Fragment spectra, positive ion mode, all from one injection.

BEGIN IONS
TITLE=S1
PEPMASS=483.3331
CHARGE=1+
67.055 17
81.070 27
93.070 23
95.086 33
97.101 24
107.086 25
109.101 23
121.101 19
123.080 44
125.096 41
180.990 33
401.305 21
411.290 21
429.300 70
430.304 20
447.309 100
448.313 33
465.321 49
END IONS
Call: Best ion formula, uncertain: C27H47O7+. This scan alone may not settle the call. Confidence 0.80. Retention time: 3.9 min.
Assigned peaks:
  67.055 C5H7+
  81.070 C6H9+
  93.070 C7H9+
  95.086 C7H11+
  97.101 C7H13+
  107.086 C8H11+
  109.101 C8H13+
  401.305 C26H41O3+ loss of CH6O4
  411.290 C27H39O3+ loss of H8O4
  429.300 C27H41O4+ loss of 3 H2O
  447.309 C27H43O5+ loss of 2 H2O
  465.321 C27H45O6+ loss of H2O

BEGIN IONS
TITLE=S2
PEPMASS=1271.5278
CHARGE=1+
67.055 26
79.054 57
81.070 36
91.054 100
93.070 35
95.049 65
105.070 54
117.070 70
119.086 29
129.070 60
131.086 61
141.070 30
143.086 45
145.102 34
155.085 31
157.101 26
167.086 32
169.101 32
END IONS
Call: By mass alone: 169.101 C13H13+, 157.101 C12H13+, 155.085 C12H11+, 145.102 C11H13+, 143.086 C11H11+, 141.070 C11H9+, 131.086 C10H11+, 129.070 C10H9+, 119.086 C9H11+, 117.070 C9H9+, 105.070 C8H9+, 93.070 C7H9+, 91.054 C7H7+, 81.070 C6H9+, 79.054 C6H7+, 67.055 C5H7+. Possible markers: 91.054 (benzyl or tropylium). Formula: undetermined. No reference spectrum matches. Retention time: 3.9 min.

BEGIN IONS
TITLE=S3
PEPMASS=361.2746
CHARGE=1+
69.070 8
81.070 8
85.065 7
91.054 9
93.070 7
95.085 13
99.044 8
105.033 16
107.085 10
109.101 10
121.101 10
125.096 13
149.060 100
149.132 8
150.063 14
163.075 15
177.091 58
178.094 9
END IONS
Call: Likely formula C23H36O3 ([M+H]+, ion C23H37O3+). Confidence 0.79. Retention time: 4.0 min.
Assigned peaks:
  69.070 C5H9+
  81.070 C6H9+
  85.065 C5H9O+
  91.054 C7H7+
  93.070 C7H9+
  95.085 C7H11+
  99.044 C5H7O2+
  105.033 C7H5O+
  107.085 C8H11+
  109.101 C8H13+
  149.060 C9H9O2+
  149.132 C11H17+
  163.075 C10H11O2+ loss of C13H26O
  177.091 C11H13O2+ loss of C12H24O

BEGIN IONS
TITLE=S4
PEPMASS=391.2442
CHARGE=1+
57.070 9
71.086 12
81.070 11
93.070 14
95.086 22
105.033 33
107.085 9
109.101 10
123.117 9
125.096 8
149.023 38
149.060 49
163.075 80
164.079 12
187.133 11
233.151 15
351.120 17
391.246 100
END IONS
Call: Likely formula C21H36O5 ([M+Na]+, ion C21H36NaO5+). This scan alone may not settle the call. Confidence 0.88. Retention time: 4.0 min.
Assigned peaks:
  57.070 C4H9+
  71.086 C5H11+
  81.070 C6H9+
  93.070 C7H9+
  95.086 C7H11+
  105.033 C7H5O+
  107.085 C8H11+
  109.101 C8H13+
  123.117 C9H15+
  149.023 C8H5O3+
  149.060 C9H9O2+
  163.075 C10H11O2+
  187.133 C10H19O3+
  233.151 C13H22NaO2+ loss of C8H14O3
  391.246 C21H36NaO5+ (precursor)

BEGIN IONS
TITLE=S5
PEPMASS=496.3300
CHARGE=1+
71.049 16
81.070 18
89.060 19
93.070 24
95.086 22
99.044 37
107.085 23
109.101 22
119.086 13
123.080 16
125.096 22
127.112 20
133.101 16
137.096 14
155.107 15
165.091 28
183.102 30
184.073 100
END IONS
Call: By mass alone: 155.107 C9H15O2+, 133.101 C10H13+, 119.086 C9H11+, 109.101 C8H13+, 107.085 C8H11+, 95.086 C7H11+, 93.070 C7H9+, 89.060 C4H9O2+, 81.070 C6H9+, 71.049 C4H7O+. Possible markers: 89.060 (polyethylene glycol unit). Ranked ion formulas (unconfirmed): C24H50NO7S+, score 0.15. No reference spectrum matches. Retention time: 4.0 min.

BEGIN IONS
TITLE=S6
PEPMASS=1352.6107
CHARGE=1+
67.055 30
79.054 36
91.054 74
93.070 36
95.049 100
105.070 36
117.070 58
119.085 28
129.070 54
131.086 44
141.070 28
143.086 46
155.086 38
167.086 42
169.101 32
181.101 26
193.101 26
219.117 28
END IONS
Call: By mass alone: 169.101 C13H13+, 155.086 C12H11+, 143.086 C11H11+, 141.070 C11H9+, 131.086 C10H11+, 129.070 C10H9+, 119.085 C9H11+, 117.070 C9H9+, 105.070 C8H9+, 93.070 C7H9+, 91.054 C7H7+, 79.054 C6H7+, 67.055 C5H7+. Possible markers: 91.054 (benzyl or tropylium). Formula: undetermined. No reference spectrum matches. Retention time: 4.0 min.

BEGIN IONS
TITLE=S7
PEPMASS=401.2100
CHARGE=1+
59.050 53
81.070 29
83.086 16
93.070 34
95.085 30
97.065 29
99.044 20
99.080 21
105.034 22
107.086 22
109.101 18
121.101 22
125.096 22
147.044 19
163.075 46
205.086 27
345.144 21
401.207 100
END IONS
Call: By mass alone: 109.101 C8H13+, 107.086 C8H11+, 95.085 C7H11+, 93.070 C7H9+, 83.086 C6H11+, 81.070 C6H9+, 59.050 C3H7O+. Ranked ion formulas (unconfirmed): C27H29O3+, score 0.46. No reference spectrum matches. Retention time: 4.0 min.

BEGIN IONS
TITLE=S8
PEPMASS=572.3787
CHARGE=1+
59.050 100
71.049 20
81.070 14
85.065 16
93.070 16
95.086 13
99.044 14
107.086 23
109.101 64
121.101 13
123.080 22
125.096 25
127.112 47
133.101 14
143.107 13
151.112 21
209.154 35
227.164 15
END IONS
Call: Likely formula C30H50O9 ([M+NH4]+, ion C30H54NO9+). This ion alone may not settle the call. Confidence 0.71. Retention time: 4.0 min.
Assigned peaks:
  59.050 C3H7O+
  71.049 C4H7O+
  81.070 C6H9+
  85.065 C5H9O+
  93.070 C7H9+
  95.086 C7H11+
  99.044 C5H7O2+
  107.086 C8H11+
  109.101 C8H13+
  127.112 C8H15O+
  133.101 C10H13+
  143.107 C8H15O2+
  151.112 C10H15O+
  209.154 C13H21O2+
  227.164 C13H23O3+

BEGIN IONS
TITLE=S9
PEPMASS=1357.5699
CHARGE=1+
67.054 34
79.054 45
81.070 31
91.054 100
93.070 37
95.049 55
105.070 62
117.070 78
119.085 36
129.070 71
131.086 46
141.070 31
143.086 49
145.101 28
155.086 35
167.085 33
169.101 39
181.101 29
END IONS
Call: By mass alone: 169.101 C13H13+, 155.086 C12H11+, 145.101 C11H13+, 143.086 C11H11+, 141.070 C11H9+, 131.086 C10H11+, 129.070 C10H9+, 119.085 C9H11+, 117.070 C9H9+, 105.070 C8H9+, 93.070 C7H9+, 91.054 C7H7+, 81.070 C6H9+, 79.054 C6H7+, 67.054 C5H7+. Possible markers: 91.054 (benzyl or tropylium). Formula: undetermined. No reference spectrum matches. Retention time: 4.0 min.

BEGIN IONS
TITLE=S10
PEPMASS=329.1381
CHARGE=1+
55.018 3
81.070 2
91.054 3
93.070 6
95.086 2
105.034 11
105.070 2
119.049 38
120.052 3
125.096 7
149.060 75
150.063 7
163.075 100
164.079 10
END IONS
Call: [M+H]+ of C19H20O5; best candidate, uncertain: 2-(2-benzoyloxyethoxy)ethyl 4-methylbenzoate, Cc1ccc(C(=O)OCCOCCOC(=O)c2ccccc2)cc1. Confidence 0.61. Retention time: 4.0 min.
Assigned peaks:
  93.070 C7H9+
  105.034 C7H5O+
  119.049 C8H7O+
  149.060 C9H9O2+ loss of C10H12O3
  163.075 C10H11O2+ loss of C9H10O3
Possible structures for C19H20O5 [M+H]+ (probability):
  2-(2-benzoyloxyethoxy)ethyl 4-methylbenzoate, Cc1ccc(C(=O)OCCOCCOC(=O)c2ccccc2)cc1 61%
  something else 39%

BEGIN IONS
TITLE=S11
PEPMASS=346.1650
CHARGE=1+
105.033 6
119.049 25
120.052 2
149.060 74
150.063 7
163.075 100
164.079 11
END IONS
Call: Tentatively 2-(2-benzoyloxyethoxy)ethyl 4-methylbenzoate, Cc1ccc(C(=O)OCCOCCOC(=O)c2ccccc2)cc1 or a related isomer (C19H20O5, [M+NH4]+). Likely class: Benzene and substituted derivatives. Confidence 0.51. Retention time: 4.0 min.
Assigned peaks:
  105.033 C7H5O+
  119.049 C8H7O+
  149.060 C9H9O2+ loss of C10H15NO3
  163.075 C10H11O2+ loss of C9H13NO3
Possible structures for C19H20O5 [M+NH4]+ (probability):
  2-(2-benzoyloxyethoxy)ethyl 4-methylbenzoate, Cc1ccc(C(=O)OCCOCCOC(=O)c2ccccc2)cc1 39%
  Cc1cccc(C(=O)OCCOCCOC(=O)c2ccccc2)c1 (in silico) 4%
  something else 57%

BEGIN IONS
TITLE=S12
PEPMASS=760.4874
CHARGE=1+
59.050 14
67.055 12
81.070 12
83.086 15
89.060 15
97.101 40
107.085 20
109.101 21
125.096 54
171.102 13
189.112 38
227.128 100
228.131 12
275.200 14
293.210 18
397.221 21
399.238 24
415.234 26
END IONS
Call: Likely formula C39H66O13 ([M+NH4]+, ion C39H70NO13+). Confidence 0.86. Retention time: 4.0 min.
Assigned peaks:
  59.050 C3H7O+
  67.055 C5H7+
  81.070 C6H9+
  83.086 C6H11+
  89.060 C4H9O2+
  97.101 C7H13+
  107.085 C8H11+
  109.101 C8H13+
  171.102 C9H15O3+
  189.112 C9H17O4+
  227.128 C12H19O4+
  275.200 C18H27O2+
  293.210 C18H29O3+
  397.221 C21H33O7+
  399.238 C21H35O7+
  415.234 C21H35O8+

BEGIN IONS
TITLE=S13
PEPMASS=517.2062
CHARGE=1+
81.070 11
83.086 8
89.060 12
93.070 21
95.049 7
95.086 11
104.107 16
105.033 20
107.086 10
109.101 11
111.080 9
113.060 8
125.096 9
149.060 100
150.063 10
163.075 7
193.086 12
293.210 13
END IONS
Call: Best ion formula, uncertain: C27H33O10+. Confidence 0.64. Retention time: 4.0 min.
Assigned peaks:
  81.070 C6H9+
  83.086 C6H11+
  89.060 C4H9O2+
  93.070 C7H9+
  95.049 C6H7O+
  95.086 C7H11+
  105.033 C7H5O+
  107.086 C8H11+
  109.101 C8H13+
  111.080 C7H11O+
  113.060 C6H9O2+
  149.060 C9H9O2+
  163.075 C10H11O2+
  193.086 C11H13O3+
Possible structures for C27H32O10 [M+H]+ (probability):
  O=C(CCCC(=O)OCCOCCOC(=O)c1ccccc1)OCCOCCOC(=O)c1ccccc1 (in silico) 11%
  something else 89%

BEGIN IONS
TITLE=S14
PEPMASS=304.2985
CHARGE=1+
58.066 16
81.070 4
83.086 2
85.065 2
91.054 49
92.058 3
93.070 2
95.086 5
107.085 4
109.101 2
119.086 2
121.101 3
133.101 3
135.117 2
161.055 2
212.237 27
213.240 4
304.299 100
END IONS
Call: Likely Benzododecinium, CCCCCCCCCCCC[N+](C)(C)Cc1ccccc1 or a close isomer (C21H38N, [M]+). Confidence 0.87. Retention time: 4.0 min.
Assigned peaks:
  58.066 C3H8N+
  81.070 C6H9+
  83.086 C6H11+
  91.054 C7H7+
  93.070 C7H9+
  95.086 C7H11+
  107.085 C8H11+ loss of C13H27N
  109.101 C8H13+ loss of C13H25N
  119.086 C9H11+ loss of C12H27N
  133.101 C10H13+ loss of C11H25N
  135.117 C10H15+ loss of C11H23N
  212.237 C14H30N+ loss of C7H8
  304.299 C21H38N+ (precursor)
Possible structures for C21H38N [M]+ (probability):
  Benzododecinium, CCCCCCCCCCCC[N+](C)(C)Cc1ccccc1 50%
  something else 50%

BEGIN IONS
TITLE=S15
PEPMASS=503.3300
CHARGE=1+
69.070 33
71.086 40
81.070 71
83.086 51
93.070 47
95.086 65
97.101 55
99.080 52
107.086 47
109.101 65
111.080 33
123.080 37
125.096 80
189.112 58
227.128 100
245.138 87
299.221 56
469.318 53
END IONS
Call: Best ion formula, uncertain: C25H47N2O8+. This ion alone may not settle the call. Confidence 0.50. Retention time: 4.0 min.
Assigned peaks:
  69.070 C5H9+
  71.086 C5H11+
  81.070 C6H9+
  83.086 C6H11+
  93.070 C7H9+
  95.086 C7H11+
  97.101 C7H13+
  99.080 C6H11O+
  107.086 C8H11+
  109.101 C8H13+
  111.080 C7H11O+
  189.112 C9H17O4+
  227.128 C12H19O4+
  245.138 C12H21O5+
  299.221 C17H31O4+

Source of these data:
Sample origin: Homo sapiens
Mass spectrometer: Q Exactive
Extract: ethanol-water (9:1)
Material: oral cavity swab
Time: day 5
Method: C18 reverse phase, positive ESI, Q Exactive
Tags: SEED, untargeted metabolomics, fecal
MassIVE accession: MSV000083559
